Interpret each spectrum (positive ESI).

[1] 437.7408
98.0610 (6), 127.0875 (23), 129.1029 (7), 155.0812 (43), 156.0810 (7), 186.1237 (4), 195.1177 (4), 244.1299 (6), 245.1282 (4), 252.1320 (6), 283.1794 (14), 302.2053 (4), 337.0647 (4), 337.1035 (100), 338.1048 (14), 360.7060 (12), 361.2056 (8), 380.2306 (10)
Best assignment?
By mass alone: 156.0810 C11H10N+, 129.1029 C6H13N2O+. Formula: undetermined. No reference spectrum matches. It comes off at 34 s.

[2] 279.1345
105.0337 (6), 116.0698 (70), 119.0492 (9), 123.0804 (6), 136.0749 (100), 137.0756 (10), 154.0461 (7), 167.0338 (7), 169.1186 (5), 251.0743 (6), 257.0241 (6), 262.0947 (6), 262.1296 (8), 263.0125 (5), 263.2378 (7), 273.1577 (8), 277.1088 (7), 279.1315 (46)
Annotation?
Likely tyrosyl-proline, NC(Cc1ccc(O)cc1)C(=O)N1CCCC1C(=O)O or a close isomer (C14H18N2O4, [M+H]+). Likely class: Carboxylic acids and derivatives. (p = 0.86). It comes off at 41 s.
Peaks:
m/z 279.1315 precursor
m/z 167.0338 C8H7O4+
m/z 136.0749 C8H10NO+
m/z 123.0804 C8H11O+
m/z 119.0492 C8H7O+
m/z 116.0698 C5H10NO2+
m/z 105.0337 C7H5O+
Candidates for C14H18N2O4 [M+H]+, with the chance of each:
tyrosyl-proline, NC(Cc1ccc(O)cc1)C(=O)N1CCCC1C(=O)O 86%
other 14%

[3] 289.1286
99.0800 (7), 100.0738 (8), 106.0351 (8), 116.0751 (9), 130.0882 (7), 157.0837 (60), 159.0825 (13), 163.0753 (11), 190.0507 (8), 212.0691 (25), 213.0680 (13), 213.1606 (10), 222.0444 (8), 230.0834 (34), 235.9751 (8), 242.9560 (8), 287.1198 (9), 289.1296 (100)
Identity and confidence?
Formula: undetermined. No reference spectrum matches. It comes off at 41 s.

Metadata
Organism or sample type: Homo sapiens
Mass spectrometer: maXis
Material: feces
Data set: Danone fermentation study
Keywords: fecal, fermentation, fermented foods
